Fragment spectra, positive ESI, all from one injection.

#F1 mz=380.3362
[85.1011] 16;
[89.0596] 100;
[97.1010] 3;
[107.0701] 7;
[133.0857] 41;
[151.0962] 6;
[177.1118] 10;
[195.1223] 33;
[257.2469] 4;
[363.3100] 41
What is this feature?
Losses from the precursor: NH3 to 363.3100. Likely 3,6,9,12-Tetraoxatetracosan-1-ol, CCCCCCCCCCCCOCCOCCOCCOCCO or a close isomer (C20H42O5, [M+NH4]+). Class: Organooxygen compounds. Elutes at 314 s.
Chance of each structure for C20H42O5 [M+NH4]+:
- 3,6,9,12-Tetraoxatetracosan-1-ol, CCCCCCCCCCCCOCCOCCOCCOCCO (83%)
- 2-[2-[2-[2-(3-methylundecoxy)ethoxy]ethoxy]ethoxy]ethanol, CCCCCCCCC(C)CCOCCOCCOCCOCCO (6%)
- not listed (11%)

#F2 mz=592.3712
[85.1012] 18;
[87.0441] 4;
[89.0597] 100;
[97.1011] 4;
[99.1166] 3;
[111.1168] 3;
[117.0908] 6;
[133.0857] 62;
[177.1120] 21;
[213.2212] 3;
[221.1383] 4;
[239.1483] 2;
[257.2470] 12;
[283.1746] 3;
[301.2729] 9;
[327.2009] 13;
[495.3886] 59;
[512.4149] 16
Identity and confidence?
Losses from the precursor: SO3 to 512.4149. Tentatively CCCCCCCCCCCCOCCOCCOCCOCCOCCOCCOCCOS(=O)(=O)O or a related isomer (C26H54O11S, [M+NH4]+). Class: Organic sulfuric acids and derivatives. Elutes at 323 s.
Chance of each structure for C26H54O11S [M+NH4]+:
- CCCCCCCCCCCCOCCOCCOCCOCCOCCOCCOCCOS(=O)(=O)O (57%)
- not listed (43%)

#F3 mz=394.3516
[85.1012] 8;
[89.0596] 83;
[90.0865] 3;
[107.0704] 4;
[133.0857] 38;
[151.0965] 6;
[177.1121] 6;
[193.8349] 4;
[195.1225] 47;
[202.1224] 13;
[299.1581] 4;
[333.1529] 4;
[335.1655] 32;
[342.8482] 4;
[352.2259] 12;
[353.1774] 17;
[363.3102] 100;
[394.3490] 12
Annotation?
Losses from the precursor: CH5N to 363.3102. Ion formula probably C21H48NO5+. Elutes at 316 s.
Chance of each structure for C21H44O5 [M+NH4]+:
- 2-[2-[2-(2-tridecoxyethoxy)ethoxy]ethoxy]ethanol, CCCCCCCCCCCCCOCCOCCOCCOCCO (35%)
- not listed (65%)

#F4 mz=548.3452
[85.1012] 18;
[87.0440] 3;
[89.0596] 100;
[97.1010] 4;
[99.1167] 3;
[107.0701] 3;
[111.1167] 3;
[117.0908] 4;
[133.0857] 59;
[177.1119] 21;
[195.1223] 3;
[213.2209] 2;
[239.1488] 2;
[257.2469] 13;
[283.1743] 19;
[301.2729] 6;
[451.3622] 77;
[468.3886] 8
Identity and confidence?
Tentatively CCCCCCCCCCCCOCCOCCOCCOCCOCCOCCOS(=O)(=O)O or a related isomer (C24H50O10S, [M+NH4]+). Class: Organic sulfuric acids and derivatives. Elutes at 321 s.
Chance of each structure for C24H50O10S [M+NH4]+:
- CCCCCCCCCCCCOCCOCCOCCOCCOCCOCCOS(=O)(=O)O (70%)
- not listed (30%)

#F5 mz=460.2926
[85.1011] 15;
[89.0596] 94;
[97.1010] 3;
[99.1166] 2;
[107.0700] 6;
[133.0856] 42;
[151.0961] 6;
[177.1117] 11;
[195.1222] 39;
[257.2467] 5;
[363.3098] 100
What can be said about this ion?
Likely CCCCCCCCCCCCOCCOCCOCCOCCOS(=O)(=O)O or a close isomer (C20H42O8S, [M+NH4]+). Class: Organic sulfuric acids and derivatives. Elutes at 314 s.
Chance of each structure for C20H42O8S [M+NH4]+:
- CCCCCCCCCCCCOCCOCCOCCOCCOS(=O)(=O)O (75%)
- not listed (25%)

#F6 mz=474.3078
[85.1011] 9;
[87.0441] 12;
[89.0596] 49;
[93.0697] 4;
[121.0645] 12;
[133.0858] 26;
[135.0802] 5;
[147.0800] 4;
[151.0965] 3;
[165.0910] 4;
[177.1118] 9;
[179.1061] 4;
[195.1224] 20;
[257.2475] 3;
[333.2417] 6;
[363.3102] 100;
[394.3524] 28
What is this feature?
Losses from the precursor: SO3 to 394.3524. Small ions: 133.0858 C6H13O3+, 89.0596 C4H9O2+, 87.0441 C4H7O2+, 85.1011 C6H13+. Elutes at 316 s.

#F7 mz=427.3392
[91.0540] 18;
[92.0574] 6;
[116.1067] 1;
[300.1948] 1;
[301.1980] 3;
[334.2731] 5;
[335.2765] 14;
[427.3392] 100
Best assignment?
Ion formula probably C28H44NO2+. The selected precursor is its M+1 isotope peak. Elutes at 318 s.

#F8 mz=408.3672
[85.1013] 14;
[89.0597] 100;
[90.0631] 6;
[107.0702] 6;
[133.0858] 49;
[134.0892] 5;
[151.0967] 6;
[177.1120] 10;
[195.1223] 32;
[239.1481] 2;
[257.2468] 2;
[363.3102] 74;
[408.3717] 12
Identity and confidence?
Losses from the precursor: C2H7N to 363.3102. Tentatively 2-[2-[2-(2-tetradecoxyethoxy)ethoxy]ethoxy]ethanol, CCCCCCCCCCCCCCOCCOCCOCCOCCO or a related isomer (C22H46O5, [M+NH4]+). Class: Organooxygen compounds. Elutes at 315 s.
Chance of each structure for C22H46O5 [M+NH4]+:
- 2-[2-[2-(2-tetradecoxyethoxy)ethoxy]ethoxy]ethanol, CCCCCCCCCCCCCCOCCOCCOCCOCCO (70%)
- not listed (30%)

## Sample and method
Source: Homo sapiens
Mass spectrometer: Q Exactive
Material: tooth powder
Clinical group: no disease reported
Method: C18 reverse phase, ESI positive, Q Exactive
Extract: methanol-water (1:1)
Dataset: phase2 1000 teeth
Keywords: Teeth, Stains
